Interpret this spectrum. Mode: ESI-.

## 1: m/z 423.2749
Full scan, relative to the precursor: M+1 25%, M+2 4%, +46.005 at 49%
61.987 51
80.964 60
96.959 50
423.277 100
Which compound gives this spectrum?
Best ion formula, uncertain: C24H39O6-. A better scan would help confirm this. Much of the strong signal is not assigned to this ion. Eluted at 267 s. CE 60.

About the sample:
Organism: Rattus norvegicus
Mass spectrometer: Thermo Q Exactive Orbitrap
Sample: material: feces; health: CCl4-induced liver fibrosis; time: 2 weeks; dose: 100 mg/kg body weight; treatment: 40% CCl4 + corn oil(Two times each week)
Study: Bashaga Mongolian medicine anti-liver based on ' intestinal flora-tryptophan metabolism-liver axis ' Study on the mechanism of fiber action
